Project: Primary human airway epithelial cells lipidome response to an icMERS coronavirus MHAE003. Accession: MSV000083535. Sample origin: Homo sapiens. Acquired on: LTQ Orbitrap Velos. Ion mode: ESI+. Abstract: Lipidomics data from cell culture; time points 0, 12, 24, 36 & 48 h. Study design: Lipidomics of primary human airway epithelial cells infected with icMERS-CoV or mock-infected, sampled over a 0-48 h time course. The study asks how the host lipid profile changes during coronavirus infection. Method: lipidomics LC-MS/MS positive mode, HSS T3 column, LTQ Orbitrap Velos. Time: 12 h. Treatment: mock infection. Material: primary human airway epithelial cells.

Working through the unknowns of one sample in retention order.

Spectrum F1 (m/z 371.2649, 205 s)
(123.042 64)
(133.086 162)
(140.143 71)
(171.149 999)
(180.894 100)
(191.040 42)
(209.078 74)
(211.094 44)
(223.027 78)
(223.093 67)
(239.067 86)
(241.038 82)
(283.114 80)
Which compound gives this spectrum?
Reads as siloxane background ion. This scan alone may not settle the call.

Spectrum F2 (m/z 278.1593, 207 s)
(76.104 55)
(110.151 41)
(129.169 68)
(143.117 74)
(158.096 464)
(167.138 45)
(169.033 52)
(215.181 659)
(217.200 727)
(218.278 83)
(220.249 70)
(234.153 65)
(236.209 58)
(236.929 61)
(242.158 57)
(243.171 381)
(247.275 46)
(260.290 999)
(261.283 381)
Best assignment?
Tentative composition C12H24NO6+. Another ion of the same compound would help confirm this. Much of the strong signal is not assigned to this ion.

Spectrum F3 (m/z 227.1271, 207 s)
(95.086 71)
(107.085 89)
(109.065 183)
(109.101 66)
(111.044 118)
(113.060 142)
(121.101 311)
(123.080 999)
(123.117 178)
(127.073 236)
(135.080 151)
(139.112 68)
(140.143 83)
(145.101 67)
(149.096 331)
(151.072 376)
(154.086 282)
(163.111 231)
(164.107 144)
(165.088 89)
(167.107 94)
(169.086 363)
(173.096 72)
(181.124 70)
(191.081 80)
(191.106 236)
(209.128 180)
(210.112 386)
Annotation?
C12H19O4+; most likely C12H18O4 as [M+H]+. No structure assigned.
Annotated peaks: 191.106 = C12H15O2+ (2 H2O lost); 173.096 = C12H13O+ (3 H2O lost); 169.086 = C9H13O3+ (C3H6O lost); 167.107 = C10H15O2+ (C2H4O2 lost); 163.111 = C11H15O+ (CH2O2 + H2O lost); 149.096 = C10H13O+ (C2H6O3 lost); 145.101 = C11H13+ (CH6O4 lost); 139.112 = C9H15O+ (C3H4O3 lost); 135.080 = C9H11O+ (C3H8O3 lost); 123.117 = C9H15+; 123.080 = C8H11O+; 121.101 = C9H13+; 113.060 = C6H9O2+; 111.044 = C6H7O2+; 109.101 = C8H13+; 109.065 = C7H9O+; 107.085 = C8H11+; 95.086 = C7H11+

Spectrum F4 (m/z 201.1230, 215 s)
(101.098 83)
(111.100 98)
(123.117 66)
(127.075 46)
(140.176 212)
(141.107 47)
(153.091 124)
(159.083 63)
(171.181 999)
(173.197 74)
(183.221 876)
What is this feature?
Tentative composition C9H17N2O3+. This scan alone may not settle the call. Much of the strong signal is not assigned to this ion.

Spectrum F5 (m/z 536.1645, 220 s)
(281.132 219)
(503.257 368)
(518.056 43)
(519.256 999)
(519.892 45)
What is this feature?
Reads as siloxane background ion. This scan alone may not settle the call.

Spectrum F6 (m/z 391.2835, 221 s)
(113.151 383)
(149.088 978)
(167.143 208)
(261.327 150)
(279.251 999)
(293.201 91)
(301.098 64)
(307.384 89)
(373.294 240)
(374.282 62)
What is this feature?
Ion formula C24H39O4+; adduct and structure open. This scan alone may not settle the call. Much of the strong signal is not assigned to this ion.

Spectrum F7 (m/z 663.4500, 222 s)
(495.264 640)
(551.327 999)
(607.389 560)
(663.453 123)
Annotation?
[M+H]+ of C42H63O4P, probably Tris(2,4-di-tert-butylphenyl)phosphate, CC(C)(C)c1ccc(OP(=O)(Oc2ccc(C(C)(C)C)cc2C(C)(C)C)Oc2ccc(C(C)(C)C)cc2C(C)(C)C)c(C(C)(C)C)c1. Class: Organic phosphoric acids and derivatives.
Annotated peaks: 663.453 = C42H64O4P+ (precursor); 607.389 = C38H56O4P+ (C4H8 lost); 551.327 = C34H48O4P+; 495.264 = C30H40O4P+
Structure candidates for C42H63O4P [M+H]+, most likely first: Tris(2,4-di-tert-butylphenyl)phosphate, CC(C)(C)c1ccc(OP(=O)(Oc2ccc(C(C)(C)C)cc2C(C)(C)C)Oc2ccc(C(C)(C)C)cc2C(C)(C)C)c(C(C)(C)C)c1, p=80%; tris(3,5-ditert-butylphenyl) phosphate, CC(C)(C)c1cc(OP(=O)(Oc2cc(C(C)(C)C)cc(C(C)(C)C)c2)Oc2cc(C(C)(C)C)cc(C(C)(C)C)c2)cc(C(C)(C)C)c1, p=4%; something else, p=16%

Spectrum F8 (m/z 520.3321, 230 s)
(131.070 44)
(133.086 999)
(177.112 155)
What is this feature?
[M+NH4]+ of C22H46O12, probably undecaethylene glycol, OCCOCCOCCOCCOCCOCCOCCOCCOCCOCCOCCO. Class: Organooxygen compounds.
Annotated peaks: 177.112 = C8H17O4+ (*CCOCCOCCOCCO); 133.086 = C6H13O3+ (*CCOCCOCCO); 131.070 = C6H11O3+
Structure candidates for C22H46O12 [M+NH4]+, most likely first: undecaethylene glycol, OCCOCCOCCOCCOCCOCCOCCOCCOCCOCCOCCO, p=87%; something else, p=13%

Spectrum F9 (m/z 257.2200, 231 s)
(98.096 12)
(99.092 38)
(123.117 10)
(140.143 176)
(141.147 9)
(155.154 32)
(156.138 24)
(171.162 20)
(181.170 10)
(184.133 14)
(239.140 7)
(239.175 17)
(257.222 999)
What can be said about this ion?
C14H29N2O2+; most likely C14H28N2O2 as [M+H]+. No structure assigned.
Annotated peaks: 257.222 = C14H29N2O2+ (precursor); 184.133 = C10H18NO2+ (C4H11N lost); 181.170 = C11H21N2+ (C3H8O2 lost); 156.138 = C9H18NO+; 155.154 = C9H19N2+; 140.143 = C9H18N+; 123.117 = C9H15+; 99.092 = C5H11N2+; 98.096 = C6H12N+

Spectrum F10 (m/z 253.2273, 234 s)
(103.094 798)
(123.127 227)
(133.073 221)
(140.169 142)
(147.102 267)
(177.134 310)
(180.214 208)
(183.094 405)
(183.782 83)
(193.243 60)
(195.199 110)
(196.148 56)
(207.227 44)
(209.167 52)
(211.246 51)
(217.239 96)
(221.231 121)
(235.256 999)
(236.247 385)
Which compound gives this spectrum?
Tentative composition C15H29N2O+. This scan alone may not settle the call. Much of the strong signal is not assigned to this ion.

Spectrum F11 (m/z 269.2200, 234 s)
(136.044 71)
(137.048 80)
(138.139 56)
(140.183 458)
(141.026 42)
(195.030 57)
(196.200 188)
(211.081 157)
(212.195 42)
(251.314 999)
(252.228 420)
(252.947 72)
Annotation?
Tentative composition C15H29N2O2+. This scan alone may not settle the call. Much of the strong signal is not assigned to this ion.

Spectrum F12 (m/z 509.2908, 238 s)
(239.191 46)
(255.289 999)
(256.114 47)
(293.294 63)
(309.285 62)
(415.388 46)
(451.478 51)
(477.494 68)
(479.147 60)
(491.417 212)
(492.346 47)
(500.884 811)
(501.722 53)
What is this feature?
Ion formula C22H46NaO11+; adduct and structure open. Another ion of the same compound would help confirm this.

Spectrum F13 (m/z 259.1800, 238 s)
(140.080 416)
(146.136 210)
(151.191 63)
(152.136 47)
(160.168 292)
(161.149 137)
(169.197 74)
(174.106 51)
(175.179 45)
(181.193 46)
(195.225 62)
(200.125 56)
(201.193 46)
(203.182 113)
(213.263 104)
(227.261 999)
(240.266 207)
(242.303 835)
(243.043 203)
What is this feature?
Tentative composition C16H23N2O+. This scan alone may not settle the call. Much of the strong signal is not assigned to this ion.

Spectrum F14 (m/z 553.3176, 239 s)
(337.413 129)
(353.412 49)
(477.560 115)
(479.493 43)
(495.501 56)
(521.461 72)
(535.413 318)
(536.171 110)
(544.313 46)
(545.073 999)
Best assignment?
Tentative composition C24H50NaO12+. Another ion of the same compound would help confirm this.

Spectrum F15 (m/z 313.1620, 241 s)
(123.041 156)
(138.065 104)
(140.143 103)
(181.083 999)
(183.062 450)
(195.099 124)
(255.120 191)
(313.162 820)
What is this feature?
C14H26NaO6+; most likely C14H26O6 as [M+Na]+. No structure assigned.
Annotated peaks: 313.162 = C14H26NaO6+ (precursor); 255.120 = C11H20NaO5+ (C3H6O lost); 195.099 = C9H16NaO3+; 183.062 = C7H12NaO4+; 181.083 = C8H14NaO3+; 123.041 = C5H8NaO2+

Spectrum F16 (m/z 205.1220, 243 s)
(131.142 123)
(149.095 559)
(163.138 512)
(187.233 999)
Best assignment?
Tentative composition C13H17O2+. This scan alone may not settle the call. Much of the strong signal is not assigned to this ion.

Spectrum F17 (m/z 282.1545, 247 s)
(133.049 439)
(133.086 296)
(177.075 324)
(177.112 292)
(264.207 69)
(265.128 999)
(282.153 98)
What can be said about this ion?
[M+NH4]+ of C11H20O7; best candidate, uncertain: 1,3,6,9,12,15-hexaoxacycloheptadecan-2-one, O=C1OCCOCCOCCOCCOCCO1. Class: Organic carbonic acids and derivatives.
Annotated peaks: 282.153 = C11H24NO7+ (precursor); 265.128 = C11H21O7+ (NH3 lost); 177.112 = C8H17O4+; 177.075 = C7H13O5+; 133.086 = C6H13O3+; 133.049 = C5H9O4+
Structure candidates for C11H20O7 [M+NH4]+, most likely first: 1,3,6,9,12,15-hexaoxacycloheptadecan-2-one, O=C1OCCOCCOCCOCCOCCO1, p=69%; 1,3,6,9,12,15-hexaoxacycloheptadecan-4-one, O=C1COCCOCCOCCOCCOCO1, p=3%; something else, p=28%

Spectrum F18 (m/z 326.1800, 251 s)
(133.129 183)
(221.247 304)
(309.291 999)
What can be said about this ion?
Ion formula C13H28NO8+; adduct and structure open. This scan alone may not settle the call. Much of the strong signal is not assigned to this ion.

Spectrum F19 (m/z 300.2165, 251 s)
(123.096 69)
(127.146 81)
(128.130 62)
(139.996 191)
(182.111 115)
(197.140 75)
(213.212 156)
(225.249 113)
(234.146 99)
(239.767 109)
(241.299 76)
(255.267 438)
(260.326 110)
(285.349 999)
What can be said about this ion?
Tentative composition C16H30NO4+. This scan alone may not settle the call. Much of the strong signal is not assigned to this ion.
